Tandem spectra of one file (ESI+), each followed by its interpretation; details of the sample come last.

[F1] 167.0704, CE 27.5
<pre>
53.0395,3 "C4H5+ loss of C5H6O3"
78.0472,8 "C6H6+•"
79.0550,12 "C6H7+ loss of C3H4O3"
81.0706,2 "C6H9+ loss of C3H2O3"
91.0548,9 "C7H7+ loss of C2H4O3"
93.0705,12 "C7H9+ loss of C2H2O3"
95.0497,3 "C6H7O+ loss of C3H4O2"
106.0419,3 "C7H6O+•"
107.0496,4 "C7H7O+ loss of C2H4O2"
107.0860,2
121.0288,12 "C7H5O2+ loss of C2H6O"
121.0652,9 "C8H9O+ loss of CH2O2"
123.0443,16 "C7H7O2+ loss of C2H4O"
124.0524,4 "C7H8O2+•"
149.0599,8 "C9H9O2+ loss of H2O"
151.0394,2 "C8H7O3+ loss of CH4"
152.0472,3 "C8H8O3+•"
167.0704,100 "C9H11O3+ (precursor)"
</pre>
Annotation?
Ion C9H11O3+, likely [M+H]+ of C9H10O3; structure open. Estimated probability 0.80.

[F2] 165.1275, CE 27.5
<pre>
67.0551,39 "C5H7+ loss of C6H10O"
69.0343,22 "C4H5O+ loss of C7H12"
79.0549,30 "C6H7+ loss of C5H10O"
81.0706,65 "C6H9+ loss of C5H8O"
91.0549,62 "C7H7+ loss of C4H10O"
93.0705,33 "C7H9+ loss of C4H8O"
95.0497,18 "C6H7O+ loss of C5H10"
95.0861,26 "C7H11+ loss of C4H6O"
105.0704,56 "C8H9+ loss of C3H8O"
107.0860,21 "C8H11+ loss of C3H6O"
109.0652,17 "C7H9O+ loss of C4H8"
119.0194,23
119.0495,57
119.0859,46 "C9H11+ loss of C2H6O"
121.1015,41 "C9H13+ loss of C2H4O"
147.0442,100
147.1169,56 "C11H15+ loss of H2O"
165.1276,71 "C11H17O+ (precursor)"
</pre>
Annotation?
The ion is C11H17O+. Estimated probability 1.00.

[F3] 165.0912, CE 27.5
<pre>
55.0188,4 "C3H3O+ loss of C7H10O"
56.9657,8
79.0550,17 "C6H7+ loss of C4H6O2"
91.0549,40 "C7H7+ loss of C3H6O2"
95.0499,5 "C6H7O+ loss of C4H6O"
101.0090,7
103.0548,11 "C8H7+ loss of C2H6O2"
105.0704,100 "C8H9+ loss of C2H4O2"
109.0652,4 "C7H9O+ loss of C3H4O"
119.0193,13
119.0496,37 "C8H7O+ loss of C2H6O"
119.0859,4 "C9H11+ loss of CH2O2"
122.0367,6
133.0650,72 "C9H9O+ loss of CH4O"
137.0599,71 "C8H9O2+ loss of C2H4"
142.0352,7
147.0442,65
165.0912,18 "C10H13O2+ (precursor)"
</pre>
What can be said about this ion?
Ion C10H13O2+, likely [M+H]+ of C10H12O2; structure open. Estimated probability 0.72.
Ranked candidates: Isoeugenol, CC=Cc1ccc(O)c(OC)c1 as [M+H]+ (0.14); 2-methoxy-5-[(E)-prop-1-enyl]phenol, CC=Cc1ccc(OC)c(O)c1 as [M+H]+ (0.04); 4-(1-hydroxypropyl)-2-methoxyphenol, CCC(O)c1ccc(O)c(OC)c1 as [M+H-H2O]+ (0.03); something else (0.79)

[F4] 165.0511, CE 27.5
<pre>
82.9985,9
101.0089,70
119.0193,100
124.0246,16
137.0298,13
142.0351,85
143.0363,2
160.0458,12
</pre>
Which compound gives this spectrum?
Probably not a sample metabolite as such: magnesium adduct ion, MgC6H9N2O2+. Estimated probability 0.65.

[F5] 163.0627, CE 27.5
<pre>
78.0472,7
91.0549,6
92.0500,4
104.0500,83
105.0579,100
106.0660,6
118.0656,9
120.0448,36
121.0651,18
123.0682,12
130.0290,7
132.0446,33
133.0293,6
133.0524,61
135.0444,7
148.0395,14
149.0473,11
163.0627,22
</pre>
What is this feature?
Losses from the precursor: CH2O to 133.0524. By mass alone: 121.0651 C8H9O+, 118.0656 C8H8N+, 104.0500 C7H6N+.

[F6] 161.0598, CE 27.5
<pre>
53.0395,3
55.0188,5 "C3H3O+ loss of C7H6O"
79.0549,19 "C6H7+ loss of C4H2O2"
91.0548,8 "C7H7+ loss of C3H2O2"
95.0496,3
98.0605,9
103.0547,22 "C8H7+ loss of C2H2O2"
105.0703,100 "C8H9+ loss of C2O2"
115.0545,29 "C9H7+ loss of CH2O2"
117.0702,5 "C9H9+ loss of CO2"
118.0417,18 "C8H6O+•"
119.0858,9
131.0493,5 "C9H7O+ loss of CH2O"
133.0649,45 "C9H9O+ loss of CO"
133.1013,9
143.0606,5
144.0810,15
161.0598,20 "C10H9O2+ (precursor)"
</pre>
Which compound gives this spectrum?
[M+H-H2O]+ of C10H10O3; best candidate, uncertain: 2-Methoxycinnamic acid, COc1ccccc1C=CC(=O)O. Likely class: Cinnamic acids and derivatives. Estimated probability 0.62.
Ranked candidates for C10H10O3 [M+H-H2O]+: 2-Methoxycinnamic acid, COc1ccccc1C=CC(=O)O (0.62); Coniferyl aldehyde, COc1cc(C=CC=O)ccc1O (0.08); 2-ethenyl-6-methoxybenzoic acid, C=Cc1cccc(OC)c1C(=O)O (0.03); 3-(methoxymethylidene)-1-benzofuran-2-ol, COC=C1c2ccccc2OC1O (0.03); something else (0.24)

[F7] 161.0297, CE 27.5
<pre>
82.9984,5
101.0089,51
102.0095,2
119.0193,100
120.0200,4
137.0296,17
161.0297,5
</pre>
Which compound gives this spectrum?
Probably not a sample metabolite as such: magnesium adduct ion, MgC4H9O5+. Estimated probability 0.83.

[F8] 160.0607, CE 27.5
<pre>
53.0396,7 "C4H5+ loss of C2H5NO4"
68.0503,14 "C4H6N+ loss of C2H4O4"
82.9984,3
96.0450,100 "C5H6NO+ loss of CH2O2 + H2O"
97.0290,8 "C5H5O2+ loss of CH5NO2"
97.0483,4
101.0089,27
101.0602,4 "C5H9O2+ loss of CHNO2"
114.0554,29 "C5H8NO2+ loss of CH2O2"
114.0918,3
116.1074,5
118.9679,4
119.0193,53
124.0251,3
137.0298,9
142.0352,16
142.0501,5 "C6H8NO3+ loss of H2O"
160.0613,3 "C6H10NO4+ (precursor)"
</pre>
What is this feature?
Ion C6H10NO4+, likely [M+H]+ of C6H9NO4; structure open. Estimated probability 0.78.

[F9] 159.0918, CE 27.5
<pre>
76.9337,16
91.0549,6 "C7H7+ loss of C3H4N2"
94.9441,6
96.0449,25
98.9759,14
115.0546,17 "C9H7+ loss of CH4N2"
116.9863,8
117.0577,16 "C8H7N+•"
117.9599,16
118.0656,5 "C8H8N+ loss of C2H3N"
130.0653,30 "C9H8N+ loss of CH3N"
131.0856,8
132.0809,100 "C9H10N+ loss of HCN"
135.9702,6
141.0183,10
142.0501,7
142.0652,21 "C10H8N+ loss of NH3"
159.0917,84 "C10H11N2+ (precursor)"
</pre>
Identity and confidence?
Ion formula probably C10H11N2+. This spectrum alone may not be enough to confirm it. Estimated probability 0.84.

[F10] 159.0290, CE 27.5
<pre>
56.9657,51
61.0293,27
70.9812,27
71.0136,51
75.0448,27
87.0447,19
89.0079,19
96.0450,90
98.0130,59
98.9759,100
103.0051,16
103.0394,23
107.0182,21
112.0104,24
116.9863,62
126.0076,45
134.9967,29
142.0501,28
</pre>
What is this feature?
Ion formula probably C6H7O5+. Much of the strong signal is not assigned to this ion.

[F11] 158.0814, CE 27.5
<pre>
56.9657,7
69.0708,5 "C5H9+ loss of C2H3NO3"
70.0660,12 "C4H8N+ loss of C3H4O3"
84.0451,6 "C4H6NO+ loss of C3H6O2"
94.0658,22 "C6H8N+ loss of CH2O2 + H2O"
95.0738,6
96.0450,28 "C5H6NO+ loss of C2H6O2"
96.0814,8 "C6H10N+ loss of CH2O3"
98.0607,21 "C5H8NO+ loss of C2H4O2"
98.9760,49
112.0761,9 "C6H10NO+ loss of CH2O2"
114.0554,23 "C5H8NO2+ loss of C2H4O"
116.9726,17
116.9862,19
122.0605,8 "C7H8NO+ loss of 2 H2O"
140.0708,100 "C7H10NO2+ loss of H2O"
152.9693,5
158.0816,29 "C7H12NO3+ (precursor)"
</pre>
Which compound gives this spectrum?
Ion C7H12NO3+, likely [M+H]+ of C7H11NO3; structure open. Estimated probability 0.76.

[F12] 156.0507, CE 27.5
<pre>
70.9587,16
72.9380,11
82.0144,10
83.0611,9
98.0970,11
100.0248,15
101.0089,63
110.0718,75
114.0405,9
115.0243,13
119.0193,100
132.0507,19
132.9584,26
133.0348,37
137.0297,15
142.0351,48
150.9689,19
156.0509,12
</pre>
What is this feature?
Probably not a sample metabolite as such: magnesium adduct ion, MgC5H10NO3+. Estimated probability 0.67.

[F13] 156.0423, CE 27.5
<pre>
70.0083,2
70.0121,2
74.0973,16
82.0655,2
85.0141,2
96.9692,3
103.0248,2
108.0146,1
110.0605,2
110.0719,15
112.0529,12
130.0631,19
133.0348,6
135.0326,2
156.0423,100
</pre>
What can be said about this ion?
Losses from the precursor: CO2 to 112.0529, C3H9N to 96.9692.

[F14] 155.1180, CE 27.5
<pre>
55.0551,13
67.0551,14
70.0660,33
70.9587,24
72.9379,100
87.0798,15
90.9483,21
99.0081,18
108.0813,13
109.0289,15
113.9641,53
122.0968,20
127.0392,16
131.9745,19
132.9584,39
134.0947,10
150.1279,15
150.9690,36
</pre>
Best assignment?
By mass alone: 122.0968 C8H12N+, 108.0813 C7H10N+.

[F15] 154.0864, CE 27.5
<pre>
55.0552,5 "C4H7+ loss of C4H5NO2"
57.0708,6 "C4H9+ loss of C4H3NO2"
71.9411,2
72.9379,7
79.0550,2 "C6H7+ loss of C2H5NO2"
81.0706,7 "C6H9+ loss of C2H3NO2"
97.0527,3
98.0606,3 "C5H8NO+ loss of C3H4O"
98.0971,2 "C6H12N+ loss of C2O2"
108.0813,4 "C7H10N+ loss of CH2O2"
109.0653,5 "C7H9O+ loss of CH3NO"
110.0605,4 "C6H8NO+ loss of C2H4O"
111.0684,4
113.9641,4
126.0915,5 "C7H12NO+ loss of CO"
136.0758,4 "C8H10NO+ loss of H2O"
139.0630,5 "C7H9NO2+•"
154.0864,100 "C8H12NO2+ (precursor)"
</pre>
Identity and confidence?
Ion C8H12NO2+, likely [M+H]+ of C8H11NO2; structure open. Estimated probability 0.83.

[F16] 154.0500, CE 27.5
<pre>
56.9657,1
68.9634,2
70.9426,1
72.9378,1
80.0501,2 "C5H6N+ loss of C2H2O3"
91.0550,2
92.0501,13 "C6H6N+ loss of CH2O3"
108.0449,4 "C6H6NO+ loss of CH2O2"
113.0088,2
119.0495,1
130.9631,3
131.0191,5
131.9618,2
136.0394,12 "C7H6NO2+ loss of H2O"
136.0758,2
137.0598,4
148.9737,3
154.0499,100 "C7H8NO3+ (precursor)"
</pre>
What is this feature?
Ion C7H8NO3+, likely [M+H]+ of C7H7NO3; structure open. Estimated probability 0.79.
Ranked candidates for C7H7NO3 [M+H]+: 4-hydroxy-5-iminocyclohexa-1,3-diene-1-carboxylic acid, N=C1CC(C(=O)O)=CC=C1O (0.15); 1-methyl-4-oxopyridine-3-carboxylic acid, Cn1ccc(=O)c(C(=O)O)c1 (0.06); N=C1C(C(=O)O)=CC=CC1O (in silico) (0.03); something else (0.76)

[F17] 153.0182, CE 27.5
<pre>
55.0187,1 "C3H3O+ loss of C4H2O3"
55.0550,1
67.0187,6 "C4H3O+ loss of C3H2O3"
68.9979,6 "C3HO2+ loss of C4H4O2"
69.0343,8 "C4H5O+ loss of C3O3"
79.0186,1 "C5H3O+ loss of C2H2O3"
79.0549,1
81.0706,2
83.0135,2 "C4H3O2+ loss of C3H2O2"
93.0704,1
95.0496,3
95.0859,1
97.0290,4 "C5H5O2+ loss of C2O2"
107.0859,1
109.0654,1
111.0080,1 "C5H3O3+ loss of C2H2O"
111.0445,6
153.0183,100 "C7H5O4+ (precursor)"
</pre>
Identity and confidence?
Ion formula probably C7H5O4+. Estimated probability 0.78.
Ranked candidates for C7H6O5 [M+H-H2O]+: Phloroglucinol carboxylic acid, O=C(O)c1c(O)cc(O)cc1O (0.42); 4-hydroxy-2-methyl-6-oxopyran-3-carboxylic acid, Cc1oc(=O)cc(O)c1C(=O)O (0.09); O=Cc1oc(CO)cc(=O)c1O (in silico) (0.03); something else (0.46)

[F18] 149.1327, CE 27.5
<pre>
65.0394,94 "C5H5+ loss of C6H12"
69.0706,4
79.0550,13 "C6H7+ loss of C5H10"
81.0704,4 "C6H9+ loss of C5H8"
91.0549,20 "C7H7+ loss of C4H10"
93.0341,20
93.0705,21 "C7H9+ loss of C4H8"
105.0704,31 "C8H9+ loss of C3H8"
107.0860,27 "C8H11+ loss of C3H6"
111.0445,12
119.0861,8 "C9H11+ loss of C2H6"
121.0287,100
121.0398,43
121.0650,4
121.1015,57 "C9H13+ loss of C2H4"
123.0809,4
133.0760,4
149.1330,10 "C11H17+ (precursor)"
</pre>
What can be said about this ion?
The ion is C11H17+. Estimated probability 1.00.

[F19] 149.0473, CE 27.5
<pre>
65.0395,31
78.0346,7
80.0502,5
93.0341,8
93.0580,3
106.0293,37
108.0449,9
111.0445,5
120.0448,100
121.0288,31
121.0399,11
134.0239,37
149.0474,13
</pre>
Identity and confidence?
By mass alone: 108.0449 C6H6NO+, 93.0341 C6H5O+.

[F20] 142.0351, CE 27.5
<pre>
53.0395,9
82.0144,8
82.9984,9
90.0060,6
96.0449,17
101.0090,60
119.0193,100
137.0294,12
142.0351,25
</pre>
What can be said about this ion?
Probably not a sample metabolite as such: magnesium adduct ion, MgC4H8NO3+. Estimated probability 0.95.

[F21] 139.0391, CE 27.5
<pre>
53.0395,1 "C4H5+ loss of C3H2O3"
55.0188,7 "C3H3O+ loss of C4H4O2"
55.0552,3 "C4H7+ loss of C3O3"
65.0394,11 "C5H5+ loss of C2H2O3"
67.0188,3 "C4H3O+ loss of C3H4O2"
67.0549,2 "C5H7+ loss of C2O3"
68.9979,9 "C3HO2+ loss of C4H6O"
69.0342,2 "C4H5O+ loss of C3H2O2"
71.0134,1 "C3H3O2+ loss of C4H4O"
83.0498,8 "C5H7O+ loss of C2O2"
93.0341,7 "C6H5O+ loss of CH2O2"
95.0496,1
97.0290,3 "C5H5O2+ loss of C2H2O"
98.9758,2
98.9848,1
111.0444,28 "C6H7O2+ loss of CO"
121.0402,1
139.0391,100 "C7H7O3+ (precursor)"
</pre>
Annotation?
Ion C7H7O3+, likely [M+H]+ of C7H6O3; structure open. Estimated probability 0.86.
Ranked candidates for C7H6O3 [M+H]+: 3,6-dihydroxycyclohepta-2,4,6-trien-1-one, O=c1cc(O)ccc(O)c1 (0.14); 6-methyl-4-oxopyran-2-carbaldehyde, Cc1cc(=O)cc(C=O)o1 (0.10); 2-ethenyl-3-hydroxypyran-4-one, C=Cc1occc(=O)c1O (0.06); 3-ethenyl-4-hydroxypyran-2-one, C=Cc1c(O)ccoc1=O (0.04); something else (0.66)

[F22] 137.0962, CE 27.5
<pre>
55.0552,2
67.0551,31 "C5H7+ loss of C4H6O"
79.0551,4 "C6H7+ loss of C3H6O"
81.0706,9 "C6H9+ loss of C3H4O"
91.0548,16 "C7H7+ loss of C2H6O"
93.0706,5 "C7H9+ loss of C2H4O"
94.0420,4
95.0500,3
95.0862,7 "C7H11+ loss of C2H2O"
107.0496,24 "C7H7O+ loss of C2H6"
109.1016,35 "C8H13+ loss of CO"
117.0703,2
119.0859,18 "C9H11+ loss of H2O"
121.0652,8 "C8H9O+ loss of CH4"
122.0370,5
122.0729,100 "C8H10O+•"
135.0809,4
137.0962,85 "C9H13O+ (precursor)"
</pre>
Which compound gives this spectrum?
Ion C9H13O+, likely [M+H]+ of C9H12O; structure open. Estimated probability 0.89.
Ranked candidates for C9H12O [M+H]+: 2,4,4-trimethylcyclohexa-2,5-dien-1-one, CC1=CC(C)(C)C=CC1=O (0.22); 2,3,6-Trimethylphenol, Cc1ccc(C)c(O)c1C (0.15); 2,3,5-trimethylphenol, Cc1cc(C)c(C)c(O)c1 (0.09); 2,3,4-trimethylcyclohexa-2,5-dien-1-one, CC1=C(C)C(C)C=CC1=O (0.06); 3,4,5-trimethylphenol, Cc1cc(O)cc(C)c1C (0.06); something else (0.42)

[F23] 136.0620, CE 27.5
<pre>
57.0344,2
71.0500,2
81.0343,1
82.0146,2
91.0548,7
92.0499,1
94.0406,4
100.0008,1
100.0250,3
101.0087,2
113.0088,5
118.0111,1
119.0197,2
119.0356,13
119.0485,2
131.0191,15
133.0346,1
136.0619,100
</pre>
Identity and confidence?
Ion formula probably C5H6N5+. This spectrum alone may not be enough to confirm it.

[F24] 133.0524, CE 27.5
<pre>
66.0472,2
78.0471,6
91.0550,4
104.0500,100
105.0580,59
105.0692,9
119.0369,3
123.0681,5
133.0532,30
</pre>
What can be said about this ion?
Losses from the precursor: CO to 105.0580. By mass alone: 104.0500 C7H6N+.

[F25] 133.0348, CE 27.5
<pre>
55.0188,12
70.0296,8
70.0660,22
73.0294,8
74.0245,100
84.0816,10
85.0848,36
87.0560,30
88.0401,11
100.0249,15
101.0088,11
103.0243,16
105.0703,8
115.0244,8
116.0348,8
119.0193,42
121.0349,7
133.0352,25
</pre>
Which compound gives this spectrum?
Losses from the precursor: CH2O to 103.0243, CH4O to 101.0088.

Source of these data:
Source given for the study: Saraca dives
Mass spectrometer: Q Exactive
Study: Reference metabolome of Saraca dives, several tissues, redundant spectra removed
